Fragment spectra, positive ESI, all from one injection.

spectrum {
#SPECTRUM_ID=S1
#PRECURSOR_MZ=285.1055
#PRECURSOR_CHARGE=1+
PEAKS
Mz: 70.066, height: 100, assignment: C4H8N+
Mz: 71.069, height: 30
Mz: 82.066, height: 9, assignment: C5H8N+
Mz: 84.045, height: 10, assignment: C4H6NO+
Mz: 84.081, height: 26, assignment: C5H10N+
Mz: 85.029, height: 22, assignment: C4H5O2+
Mz: 98.060, height: 9, assignment: C5H8NO+ (loss of C5H10NNaO5)
Mz: 114.055, height: 9, assignment: C5H8NO2+ (loss of C5H10NNaO4)
Mz: 115.050, height: 18, assignment: C4H7N2O2+ (loss of C6H11NaO4)
Mz: 116.071, height: 9, assignment: C5H10NO2+ (loss of C5H8NNaO4)
Mz: 128.071, height: 13, assignment: C6H10NO2+ (loss of C4H8NNaO4)
Mz: 141.102, height: 15, assignment: C7H13N2O+ (loss of C3H5NaO5)
Mz: 142.086, height: 24, assignment: C7H12NO2+ (loss of C3H6NNaO4)
Mz: 142.106, height: 12
Mz: 158.081, height: 12, assignment: C7H12NO3+ (loss of C3H6NNaO3)
Mz: 167.079, height: 9, assignment: C6H12N2NaO2+ (loss of C4H6O4)
Mz: 169.096, height: 11
Mz: 170.101, height: 11
Mz: 171.076, height: 10, assignment: C7H11N2O3+ (loss of C3H7NaO3)
Mz: 199.071, height: 18, assignment: C8H11N2O4+ (loss of C2H7NaO2)
Mz: 215.139, height: 13
Mz: 216.142, height: 42
Mz: 223.105, height: 9, assignment: C9H16N2NaO3+ (loss of CH2O3)
Mz: 241.081, height: 17, assignment: C8H14N2NaO5+ (loss of C2H4O)
Mz: 241.117, height: 15, assignment: C9H18N2NaO4+ (loss of CO2)
Mz: 245.077, height: 100
Mz: 259.086, height: 13
Mz: 269.100, height: 16
}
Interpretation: C10H18N2NaO6+; most likely C10H18N2O6 as [M+Na]+. No structure assigned. Class: Carboxylic acids and derivatives. A better scan would help confirm this. Retention time: 2.9 min.

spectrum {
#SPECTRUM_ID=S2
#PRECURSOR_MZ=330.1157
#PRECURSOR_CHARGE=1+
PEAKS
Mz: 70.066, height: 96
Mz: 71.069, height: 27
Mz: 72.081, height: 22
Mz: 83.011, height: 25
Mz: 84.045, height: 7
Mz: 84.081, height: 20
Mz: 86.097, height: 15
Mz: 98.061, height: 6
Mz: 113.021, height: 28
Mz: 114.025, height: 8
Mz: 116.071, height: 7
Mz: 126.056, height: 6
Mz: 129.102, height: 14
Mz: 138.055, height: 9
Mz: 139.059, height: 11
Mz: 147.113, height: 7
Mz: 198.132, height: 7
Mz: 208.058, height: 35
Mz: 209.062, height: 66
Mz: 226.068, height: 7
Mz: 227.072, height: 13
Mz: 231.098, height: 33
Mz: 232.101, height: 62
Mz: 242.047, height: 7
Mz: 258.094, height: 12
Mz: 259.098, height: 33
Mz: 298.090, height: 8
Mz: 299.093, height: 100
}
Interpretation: Composition C12H21NNaO8+; not identified further. A better scan would help confirm this. Retention time: 2.9 min.

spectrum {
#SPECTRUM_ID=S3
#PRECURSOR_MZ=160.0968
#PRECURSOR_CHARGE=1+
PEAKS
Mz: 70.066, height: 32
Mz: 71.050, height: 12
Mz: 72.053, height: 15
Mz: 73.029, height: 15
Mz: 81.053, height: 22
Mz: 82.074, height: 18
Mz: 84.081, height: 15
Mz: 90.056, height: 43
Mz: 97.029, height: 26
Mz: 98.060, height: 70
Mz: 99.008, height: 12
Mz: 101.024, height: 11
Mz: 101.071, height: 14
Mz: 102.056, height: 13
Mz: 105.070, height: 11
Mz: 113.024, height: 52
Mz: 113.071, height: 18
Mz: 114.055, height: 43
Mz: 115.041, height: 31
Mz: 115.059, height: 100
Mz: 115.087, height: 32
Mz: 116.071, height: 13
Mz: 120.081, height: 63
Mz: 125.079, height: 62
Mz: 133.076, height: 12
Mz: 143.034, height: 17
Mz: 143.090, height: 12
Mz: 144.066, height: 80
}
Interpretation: C7H14NO3+; most likely C7H13NO3 as [M+H]+. No structure assigned. Some main peaks are unassigned, so the spectrum may be mixed. Retention time: 3.0 min.

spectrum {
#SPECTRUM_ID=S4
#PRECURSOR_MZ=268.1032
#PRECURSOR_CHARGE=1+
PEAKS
Mz: 70.066, height: 1
Mz: 71.050, height: 2
Mz: 72.045, height: 2
Mz: 73.029, height: 3
Mz: 81.034, height: 2
Mz: 86.061, height: 1
Mz: 88.040, height: 5, assignment: C3H6NO2+ (loss of C7H8N4O2)
Mz: 94.066, height: 1
Mz: 99.044, height: 15, assignment: C5H7O2+ (loss of C5H7N5O2)
Mz: 106.050, height: 34, assignment: C3H8NO3+ (loss of C7H6N4O)
Mz: 116.035, height: 3
Mz: 117.055, height: 20, assignment: C5H9O3+ (loss of C5H5N5O)
Mz: 118.050, height: 10, assignment: C4H8NO3+ (loss of C6H6N4O)
Mz: 120.081, height: 16, assignment: C8H10N+ (loss of C2H4N4O4)
Mz: 121.084, height: 23
Mz: 132.065, height: 1
Mz: 136.062, height: 100, assignment: C5H6N5+ (loss of C5H8O4)
Mz: 138.055, height: 1
Mz: 140.071, height: 1
Mz: 158.081, height: 2
Mz: 181.061, height: 1
Mz: 181.097, height: 2
Mz: 186.076, height: 2
Mz: 204.087, height: 5
Mz: 222.097, height: 8
Mz: 250.093, height: 2
Mz: 250.127, height: 1
Mz: 268.103, height: 37, assignment: C10H14N5O4+ (precursor)
}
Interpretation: Ion formula probably C10H14N5O4+. Retention time: 2.9 min.
Candidates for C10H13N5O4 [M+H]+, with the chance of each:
  Adenosine, Nc1ncnc2c1ncn2C1OC(CO)C(O)C1O, p=11%
  none of these, p=89%

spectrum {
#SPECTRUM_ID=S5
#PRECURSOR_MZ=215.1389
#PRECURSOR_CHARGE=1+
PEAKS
Mz: 70.066, height: 32, assignment: C4H8N+ (loss of C6H11NO3)
Mz: 72.081, height: 56, assignment: C4H10N+ (loss of C6H9NO3)
Mz: 84.045, height: 1
Mz: 86.097, height: 2
Mz: 114.055, height: 2
Mz: 115.051, height: 1
Mz: 116.071, height: 100, assignment: C5H10NO2+ (loss of C5H9NO)
Mz: 144.077, height: 2
Mz: 187.144, height: 1
Mz: 215.139, height: 12, assignment: C10H19N2O3+ (precursor)
}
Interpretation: Likely Valylproline, CC(C)C(N)C(=O)N1CCCC1C(=O)O or a close isomer (C10H18N2O3, [M+H]+). Class: Carboxylic acids and derivatives. Retention time: 2.9 min.
Candidates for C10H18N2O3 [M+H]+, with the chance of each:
  Valylproline, CC(C)C(N)C(=O)N1CCCC1C(=O)O, p=76%
  none of these, p=24%

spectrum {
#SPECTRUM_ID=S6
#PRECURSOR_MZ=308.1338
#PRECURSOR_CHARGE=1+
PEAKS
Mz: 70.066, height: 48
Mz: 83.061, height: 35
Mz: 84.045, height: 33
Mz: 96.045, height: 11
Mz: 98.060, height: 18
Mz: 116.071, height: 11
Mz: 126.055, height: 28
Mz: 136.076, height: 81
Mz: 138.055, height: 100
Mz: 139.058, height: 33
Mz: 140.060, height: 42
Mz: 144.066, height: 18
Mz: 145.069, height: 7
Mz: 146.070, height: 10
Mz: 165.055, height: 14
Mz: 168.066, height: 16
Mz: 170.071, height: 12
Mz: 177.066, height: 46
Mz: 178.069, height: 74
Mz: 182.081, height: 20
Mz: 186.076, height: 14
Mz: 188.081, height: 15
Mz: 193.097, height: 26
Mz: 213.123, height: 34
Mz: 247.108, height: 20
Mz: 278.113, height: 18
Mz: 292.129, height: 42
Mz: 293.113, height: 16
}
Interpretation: Composition C12H22NO8+; not identified further. A better scan would help confirm this. Retention time: 3.1 min.

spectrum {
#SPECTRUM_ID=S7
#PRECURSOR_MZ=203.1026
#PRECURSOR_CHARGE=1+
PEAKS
Mz: 70.066, height: 31, assignment: C4H8N+ (loss of C4H7NO4)
Mz: 72.081, height: 37, assignment: C4H10N+ (loss of C4H5NO4)
Mz: 73.029, height: 7, assignment: C3H5O2+ (loss of C5H10N2O2)
Mz: 84.045, height: 7, assignment: C4H6NO+ (loss of C4H9NO3)
Mz: 84.081, height: 8, assignment: C5H10N+ (loss of C3H5NO4)
Mz: 87.045, height: 8, assignment: C4H7O2+ (loss of C4H8N2O2)
Mz: 90.056, height: 8, assignment: C3H8NO2+ (loss of C5H7NO2)
Mz: 97.029, height: 6, assignment: C5H5O2+ (loss of C3H10N2O2)
Mz: 98.061, height: 16, assignment: C5H8NO+ (loss of C3H7NO3)
Mz: 100.040, height: 50, assignment: C4H6NO2+ (loss of C4H9NO2)
Mz: 113.071, height: 15, assignment: C5H9N2O+ (loss of C3H6O3)
Mz: 114.055, height: 21, assignment: C5H8NO2+ (loss of C3H7NO2)
Mz: 116.071, height: 15, assignment: C5H10NO2+ (loss of C3H5NO2)
Mz: 117.075, height: 10
Mz: 118.050, height: 10, assignment: C4H8NO3+ (loss of C4H7NO)
Mz: 118.086, height: 12, assignment: C5H12NO2+ (loss of C3H3NO2)
Mz: 120.081, height: 8
Mz: 127.059, height: 9
Mz: 139.059, height: 9
Mz: 142.050, height: 42, assignment: C6H8NO3+ (loss of C2H7NO)
Mz: 142.086, height: 25, assignment: C7H12NO2+ (loss of CH3NO2)
Mz: 144.066, height: 36, assignment: C6H10NO3+ (loss of C2H5NO)
Mz: 144.091, height: 27
Mz: 145.069, height: 100
Mz: 146.045, height: 73, assignment: C5H8NO4+ (loss of C3H7N)
Mz: 159.076, height: 91, assignment: C6H11N2O3+ (loss of C2H4O)
Mz: 159.112, height: 13, assignment: C7H15N2O2+ (loss of CO2)
Mz: 188.037, height: 9
}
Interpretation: Ion formula probably C8H15N2O4+. Class: Carboxylic acids and derivatives. Retention time: 3.0 min.

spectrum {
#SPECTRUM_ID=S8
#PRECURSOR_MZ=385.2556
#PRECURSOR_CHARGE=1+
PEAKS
Mz: 70.066, height: 100, assignment: C4H8N+
Mz: 71.069, height: 22
Mz: 72.081, height: 9, assignment: C4H10N+
Mz: 84.081, height: 11, assignment: C5H10N+
Mz: 86.097, height: 24, assignment: C5H12N+
Mz: 88.022, height: 23
Mz: 98.061, height: 20, assignment: C5H8NO+
Mz: 110.072, height: 11, assignment: C5H8N3+
Mz: 112.087, height: 11, assignment: C5H10N3+
Mz: 114.103, height: 5, assignment: C5H12N3+
Mz: 115.087, height: 6, assignment: C5H11N2O+
Mz: 116.071, height: 18, assignment: C5H10NO2+
Mz: 117.074, height: 6
Mz: 127.087, height: 6, assignment: C6H11N2O+
Mz: 134.027, height: 60
Mz: 136.076, height: 7, assignment: C8H10NO+
Mz: 140.082, height: 7, assignment: C6H10N3O+
Mz: 158.093, height: 7, assignment: C6H12N3O2+
Mz: 175.119, height: 46, assignment: C6H15N4O2+
Mz: 176.123, height: 23
Mz: 210.080, height: 9
Mz: 250.074, height: 7
Mz: 256.148, height: 10
Mz: 256.998, height: 7
Mz: 315.003, height: 8
Mz: 350.237, height: 9
Mz: 363.024, height: 6
Mz: 369.232, height: 6
}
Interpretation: Likely Ile-Pro-Arg, CCC(C)C(N)C(=O)N1CCCC1C(=O)NC(CCCN=C(N)N)C(=O)O or a close isomer (C17H32N6O4, [M+H]+). Class: Polypeptides. Retention time: 2.9 min.

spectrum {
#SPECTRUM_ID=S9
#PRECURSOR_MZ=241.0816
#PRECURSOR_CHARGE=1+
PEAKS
Mz: 70.066, height: 37, assignment: C4H8N+ (loss of C6H5NO5)
Mz: 72.045, height: 5, assignment: C3H6NO+ (loss of C7H7NO4)
Mz: 72.081, height: 7, assignment: C4H10N+ (loss of C6H3NO5)
Mz: 82.066, height: 7, assignment: C5H8N+ (loss of C5H5NO5)
Mz: 83.061, height: 9, assignment: C4H7N2+ (loss of C6H6O5)
Mz: 84.045, height: 61, assignment: C4H6NO+ (loss of C6H7NO4)
Mz: 84.081, height: 26, assignment: C5H10N+ (loss of C5H3NO5)
Mz: 86.061, height: 8, assignment: C4H8NO+ (loss of C6H5NO4)
Mz: 86.097, height: 100
Mz: 102.055, height: 12, assignment: C4H8NO2+ (loss of C6H5NO3)
Mz: 110.072, height: 5
Mz: 114.055, height: 27, assignment: C5H8NO2+ (loss of C5H5NO3)
Mz: 116.071, height: 5, assignment: C5H10NO2+ (loss of C5H3NO3)
Mz: 121.065, height: 6, assignment: C8H9O+ (loss of C2H4N2O4)
Mz: 128.071, height: 21, assignment: C6H10NO2+ (loss of C4H3NO3)
Mz: 129.066, height: 14, assignment: C5H9N2O2+ (loss of C5H4O3)
Mz: 129.103, height: 8
Mz: 130.086, height: 5
Mz: 132.066, height: 10, assignment: C5H10NO3+ (loss of C5H3NO2)
Mz: 132.102, height: 23
Mz: 141.066, height: 7, assignment: C6H9N2O2+ (loss of C4H4O3)
Mz: 162.019, height: 11
Mz: 197.091, height: 7
Mz: 197.128, height: 39
Mz: 199.108, height: 5
Mz: 211.090, height: 5
Mz: 215.139, height: 6
Mz: 225.077, height: 7
}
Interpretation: Ion formula probably C10H13N2O5+. Another ion of the same compound would help confirm this. Retention time: 3.0 min.

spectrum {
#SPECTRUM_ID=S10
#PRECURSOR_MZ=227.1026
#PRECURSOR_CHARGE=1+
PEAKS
Mz: 70.066, height: 47, assignment: C4H8N+ (loss of C6H7NO4)
Mz: 72.045, height: 11, assignment: C3H6NO+ (loss of C7H9NO3)
Mz: 72.081, height: 15, assignment: C4H10N+ (loss of C6H5NO4)
Mz: 84.081, height: 19, assignment: C5H10N+ (loss of C5H5NO4)
Mz: 86.097, height: 59, assignment: C5H12N+ (loss of C5H3NO4)
Mz: 90.056, height: 16, assignment: C3H8NO2+ (loss of C7H7NO2)
Mz: 96.045, height: 44, assignment: C5H6NO+ (loss of C5H9NO3)
Mz: 97.048, height: 33
Mz: 98.060, height: 13, assignment: C5H8NO+ (loss of C5H7NO3)
Mz: 110.072, height: 12
Mz: 113.071, height: 58, assignment: C5H9N2O+ (loss of C5H6O3)
Mz: 114.055, height: 55, assignment: C5H8NO2+ (loss of C5H7NO2)
Mz: 114.075, height: 53
Mz: 115.059, height: 30
Mz: 115.087, height: 16, assignment: C5H11N2O+ (loss of C5H4O3)
Mz: 129.102, height: 26, assignment: C6H13N2O+ (loss of C4H2O3)
Mz: 138.066, height: 10
Mz: 141.102, height: 24, assignment: C7H13N2O+ (loss of C3H2O3)
Mz: 152.070, height: 21, assignment: C8H10NO2+ (loss of C2H5NO2)
Mz: 156.086, height: 10
Mz: 164.082, height: 69
Mz: 168.066, height: 14, assignment: C8H10NO3+ (loss of C2H5NO)
Mz: 169.069, height: 21
Mz: 169.097, height: 37, assignment: C8H13N2O2+ (loss of C2H2O2)
Mz: 182.093, height: 13
Mz: 200.139, height: 11
Mz: 210.088, height: 100
Mz: 211.120, height: 77
}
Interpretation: Composition C10H15N2O4+; not identified further. A better scan would help confirm this. Retention time: 2.9 min.

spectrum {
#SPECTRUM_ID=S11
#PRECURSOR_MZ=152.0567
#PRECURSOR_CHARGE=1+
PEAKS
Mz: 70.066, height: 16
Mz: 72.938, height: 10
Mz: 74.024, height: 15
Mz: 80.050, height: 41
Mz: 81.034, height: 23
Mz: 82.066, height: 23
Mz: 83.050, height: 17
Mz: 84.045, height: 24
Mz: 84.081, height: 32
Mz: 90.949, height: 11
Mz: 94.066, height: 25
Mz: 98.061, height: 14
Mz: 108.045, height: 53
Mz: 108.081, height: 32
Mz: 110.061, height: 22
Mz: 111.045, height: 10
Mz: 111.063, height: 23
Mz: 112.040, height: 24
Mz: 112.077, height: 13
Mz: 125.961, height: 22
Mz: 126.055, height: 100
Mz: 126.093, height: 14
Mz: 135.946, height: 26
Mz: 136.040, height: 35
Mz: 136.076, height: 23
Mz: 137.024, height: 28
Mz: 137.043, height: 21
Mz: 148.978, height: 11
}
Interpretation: Ion formula probably C5H6N5O+. A better scan would help confirm this. Some main peaks are unassigned, so the spectrum may be mixed. Retention time: 3.1 min.

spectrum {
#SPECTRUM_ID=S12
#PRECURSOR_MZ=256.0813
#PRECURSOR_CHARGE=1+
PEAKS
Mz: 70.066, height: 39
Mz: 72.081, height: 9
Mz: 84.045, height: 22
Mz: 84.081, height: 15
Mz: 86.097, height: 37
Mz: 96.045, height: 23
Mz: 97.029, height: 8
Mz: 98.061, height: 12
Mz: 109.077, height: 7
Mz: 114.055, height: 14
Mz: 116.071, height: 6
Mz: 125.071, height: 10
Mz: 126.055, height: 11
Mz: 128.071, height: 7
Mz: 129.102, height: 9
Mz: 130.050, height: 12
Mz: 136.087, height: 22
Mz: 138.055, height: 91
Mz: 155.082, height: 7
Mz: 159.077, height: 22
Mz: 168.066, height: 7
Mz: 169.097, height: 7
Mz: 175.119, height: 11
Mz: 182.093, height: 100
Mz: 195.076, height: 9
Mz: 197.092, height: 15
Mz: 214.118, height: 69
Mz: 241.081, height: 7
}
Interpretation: Composition C11H14NO6+; not identified further. A better scan would help confirm this. Retention time: 3.0 min.

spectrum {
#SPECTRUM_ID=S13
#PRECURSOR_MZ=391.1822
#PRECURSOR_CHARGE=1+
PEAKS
Mz: 70.066, height: 11, assignment: C4H8N+
Mz: 71.086, height: 10, assignment: C5H11+
Mz: 72.081, height: 46, assignment: C4H10N+
Mz: 74.061, height: 15, assignment: C3H8NO+
Mz: 84.045, height: 14, assignment: C4H6NO+
Mz: 84.082, height: 6, assignment: C5H10N+
Mz: 86.061, height: 7, assignment: C4H8NO+
Mz: 86.097, height: 45, assignment: C5H12N+
Mz: 98.061, height: 8, assignment: C5H8NO+
Mz: 102.055, height: 8, assignment: C4H8NO2+
Mz: 118.087, height: 9, assignment: C5H12NO2+
Mz: 133.061, height: 6, assignment: C4H9N2O3+
Mz: 141.066, height: 6, assignment: C6H9N2O2+
Mz: 144.066, height: 8, assignment: C6H10NO3+
Mz: 149.023, height: 100, assignment: C8H5O3+
Mz: 150.008, height: 12
Mz: 159.077, height: 6, assignment: C6H11N2O3+
Mz: 167.034, height: 10, assignment: C8H7O4+
Mz: 187.107, height: 6, assignment: C8H15N2O3+
Mz: 189.124, height: 7, assignment: C8H17N2O3+
Mz: 201.124, height: 12, assignment: C9H17N2O3+ (loss of C6H10N2O5)
Mz: 203.065, height: 10
Mz: 204.018, height: 19
Mz: 219.134, height: 8, assignment: C9H19N2O4+ (loss of C6H8N2O4)
Mz: 245.045, height: 13
Mz: 274.104, height: 9, assignment: C10H16N3O6+ (loss of C5H11NO2)
Mz: 301.071, height: 11
Mz: 373.171, height: 7
}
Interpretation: C15H27N4O8+; most likely C15H26N4O8 as [M+H]+. No structure assigned. A better scan would help confirm this. Retention time: 3.0 min.

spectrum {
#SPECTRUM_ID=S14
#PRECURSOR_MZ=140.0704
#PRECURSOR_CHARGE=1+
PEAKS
Mz: 70.066, height: 6, assignment: C4H8N+ (loss of C3H2O2)
Mz: 74.097, height: 8
Mz: 80.050, height: 29, assignment: C5H6N+ (loss of C2H4O2)
Mz: 80.946, height: 9
Mz: 81.034, height: 3
Mz: 84.045, height: 3
Mz: 84.081, height: 2
Mz: 86.061, height: 2
Mz: 93.045, height: 2
Mz: 94.029, height: 12, assignment: C5H4NO+ (loss of C2H6O)
Mz: 94.049, height: 7
Mz: 94.066, height: 45, assignment: C6H8N+ (loss of CH2O2)
Mz: 95.050, height: 2
Mz: 96.045, height: 5, assignment: C5H6NO+ (loss of C2H4O)
Mz: 97.040, height: 6
Mz: 98.036, height: 4
Mz: 98.061, height: 13, assignment: C5H8NO+ (loss of C2H2O)
Mz: 98.956, height: 3
Mz: 111.969, height: 2
Mz: 112.040, height: 100, assignment: C5H6NO2+ (loss of C2H4)
Mz: 112.076, height: 11, assignment: C6H10NO+ (loss of CO)
Mz: 116.966, height: 60
Mz: 116.973, height: 17
Mz: 122.024, height: 2
Mz: 122.060, height: 12, assignment: C7H8NO+ (loss of H2O)
Mz: 134.997, height: 2
Mz: 138.055, height: 3
Mz: 140.070, height: 45, assignment: C7H10NO2+ (precursor)
}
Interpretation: C7H10NO2+; most likely C7H9NO2 as [M+H]+. No structure assigned. Retention time: 2.9 min.

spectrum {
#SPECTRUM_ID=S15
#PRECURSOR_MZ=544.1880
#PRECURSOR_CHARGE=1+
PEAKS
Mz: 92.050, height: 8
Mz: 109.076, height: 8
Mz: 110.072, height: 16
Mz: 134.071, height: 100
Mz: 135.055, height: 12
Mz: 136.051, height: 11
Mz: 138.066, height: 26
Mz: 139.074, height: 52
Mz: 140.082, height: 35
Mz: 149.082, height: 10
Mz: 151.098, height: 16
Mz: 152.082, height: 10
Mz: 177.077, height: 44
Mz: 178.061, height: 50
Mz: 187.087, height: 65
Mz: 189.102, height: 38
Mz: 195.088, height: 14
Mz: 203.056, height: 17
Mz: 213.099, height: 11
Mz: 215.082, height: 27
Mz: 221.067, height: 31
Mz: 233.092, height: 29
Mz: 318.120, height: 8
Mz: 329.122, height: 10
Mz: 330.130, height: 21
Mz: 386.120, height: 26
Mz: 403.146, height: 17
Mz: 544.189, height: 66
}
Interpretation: Tentative formulas, best first: C21H30N5O12+ 0.16. By mass alone: 152.082 C7H10N3O+, 151.098 C7H11N4+, 149.082 C7H9N4+, 140.082 C6H10N3O+, 138.066 C6H8N3O+, 134.071 C7H8N3+, 110.072 C5H8N3+, 109.076 C6H9N2+, 92.050 C6H6N+. Commonly read as 110.072 (histidine immonium), though other structures fit. Retention time: 3.0 min.

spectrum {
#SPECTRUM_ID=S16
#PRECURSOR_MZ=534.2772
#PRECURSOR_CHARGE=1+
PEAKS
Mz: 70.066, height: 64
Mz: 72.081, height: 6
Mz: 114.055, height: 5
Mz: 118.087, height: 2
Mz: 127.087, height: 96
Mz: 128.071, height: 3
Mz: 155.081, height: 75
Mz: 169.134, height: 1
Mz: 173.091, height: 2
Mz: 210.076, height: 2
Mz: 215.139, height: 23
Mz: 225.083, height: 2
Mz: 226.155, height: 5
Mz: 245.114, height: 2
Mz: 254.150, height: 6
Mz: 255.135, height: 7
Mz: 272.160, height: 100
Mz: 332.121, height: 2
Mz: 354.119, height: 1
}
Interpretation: Tentative formulas, best first: C22H40N5O10+ 0.10. By mass alone: 155.081 C7H11N2O2+, 127.087 C6H11N2O+, 72.081 C4H10N+, 70.066 C4H8N+. Commonly read as 70.066 (proline immonium), though other structures fit. Retention time: 2.9 min.

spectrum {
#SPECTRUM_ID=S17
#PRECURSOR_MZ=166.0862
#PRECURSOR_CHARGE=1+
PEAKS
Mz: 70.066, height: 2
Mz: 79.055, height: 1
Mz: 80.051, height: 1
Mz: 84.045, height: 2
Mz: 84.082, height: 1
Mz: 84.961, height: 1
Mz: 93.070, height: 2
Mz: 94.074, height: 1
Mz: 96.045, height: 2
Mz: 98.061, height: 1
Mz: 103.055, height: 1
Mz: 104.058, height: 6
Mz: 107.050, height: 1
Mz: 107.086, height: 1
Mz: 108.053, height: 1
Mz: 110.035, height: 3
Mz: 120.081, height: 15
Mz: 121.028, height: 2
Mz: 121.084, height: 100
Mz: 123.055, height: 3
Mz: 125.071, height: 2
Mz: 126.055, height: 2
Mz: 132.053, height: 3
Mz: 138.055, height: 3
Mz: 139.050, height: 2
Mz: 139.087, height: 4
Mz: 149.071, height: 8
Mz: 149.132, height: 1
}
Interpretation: Composition C9H12NO2+; not identified further. Some main peaks are unassigned, so the spectrum may be mixed. Retention time: 3.0 min.

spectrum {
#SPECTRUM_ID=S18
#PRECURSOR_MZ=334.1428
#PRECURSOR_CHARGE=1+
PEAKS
Mz: 70.066, height: 62, assignment: C4H8N+
Mz: 72.082, height: 57, assignment: C4H10N+
Mz: 73.085, height: 17
Mz: 74.061, height: 24, assignment: C3H8NO+
Mz: 84.045, height: 12, assignment: C4H6NO+
Mz: 84.081, height: 21, assignment: C5H10N+
Mz: 86.061, height: 12, assignment: C4H8NO+
Mz: 86.097, height: 46, assignment: C5H12N+
Mz: 87.100, height: 19
Mz: 98.060, height: 25, assignment: C5H8NO+
Mz: 99.064, height: 15
Mz: 100.040, height: 15, assignment: C4H6NO2+
Mz: 101.072, height: 20, assignment: C4H9N2O+
Mz: 114.055, height: 100, assignment: C5H8NO2+
Mz: 128.053, height: 27, assignment: C6H10NS+
Mz: 129.056, height: 15
Mz: 144.066, height: 21, assignment: C6H10NO3+ (loss of C7H14N2O2S)
Mz: 173.129, height: 16, assignment: C8H17N2O2+ (loss of C5H7NO3S)
Mz: 174.058, height: 48, assignment: C7H12NO2S+ (loss of C6H12N2O3)
Mz: 174.132, height: 18, assignment: C9H20NS+ (loss of C4H4N2O5)
Mz: 175.062, height: 41
Mz: 187.144, height: 38, assignment: C9H19N2O2+ (loss of C4H5NO3S)
Mz: 188.148, height: 68, assignment: C10H22NS+ (loss of C3H2N2O5)
Mz: 191.085, height: 19, assignment: C7H15N2O2S+ (loss of C6H9NO3)
Mz: 192.088, height: 21
Mz: 202.127, height: 16, assignment: C10H20NOS+ (loss of C3H4N2O4)
Mz: 203.102, height: 19, assignment: C8H15N2O4+ (loss of C5H9NOS)
Mz: 317.134, height: 27
}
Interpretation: Ion formula probably C13H24N3O5S+. Retention time: 3.0 min.

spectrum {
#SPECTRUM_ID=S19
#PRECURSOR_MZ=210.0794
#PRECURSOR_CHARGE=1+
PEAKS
Mz: 70.066, height: 44, assignment: C4H8N+ (loss of C3H8O4S)
Mz: 84.081, height: 33, assignment: C5H10N+ (loss of C2H6O4S)
Mz: 86.097, height: 28, assignment: C5H12N+ (loss of C2H4O4S)
Mz: 88.076, height: 35, assignment: C4H10NO+ (loss of C3H6O3S)
Mz: 91.055, height: 11, assignment: C7H7+ (loss of H9NO4S)
Mz: 98.024, height: 26, assignment: C4H4NO2+ (loss of C3H12O2S)
Mz: 98.061, height: 8, assignment: C5H8NO+ (loss of C2H8O3S)
Mz: 110.024, height: 100, assignment: C5H4NO2+ (loss of C2H12O2S)
Mz: 110.071, height: 12
Mz: 114.055, height: 10, assignment: C5H8NO2+ (loss of C2H8O2S)
Mz: 119.050, height: 8
Mz: 120.081, height: 8
Mz: 124.039, height: 25, assignment: C6H6NO2+ (loss of CH10O2S)
Mz: 125.007, height: 28
Mz: 125.071, height: 33
Mz: 129.103, height: 16
Mz: 130.087, height: 12, assignment: C6H12NO2+ (loss of CH4O2S)
Mz: 134.060, height: 9
Mz: 136.076, height: 26
Mz: 138.055, height: 10, assignment: C7H8NO2+ (loss of H8O2S)
Mz: 147.113, height: 9
Mz: 152.071, height: 12
Mz: 166.051, height: 14
Mz: 166.086, height: 58
Mz: 166.098, height: 37
Mz: 184.109, height: 11
Mz: 194.082, height: 10
Mz: 195.076, height: 47
}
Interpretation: [M+H]+ of C7H15NO4S; a weak lead is 3[N-Morpholino]propane sulfonic acid, O=S(=O)(O)CCCN1CCOCC1 or something close to it. A better scan would help confirm this. Retention time: 3.1 min.
Candidates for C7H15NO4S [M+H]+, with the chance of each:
  3[N-Morpholino]propane sulfonic acid, O=S(=O)(O)CCCN1CCOCC1, p=24%
  none of these, p=76%

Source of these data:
Species: Streptomyces clavuligerus
Mass spectrometer: Q Exactive
Genotype: nocE overexpression
Extract: methanol
Data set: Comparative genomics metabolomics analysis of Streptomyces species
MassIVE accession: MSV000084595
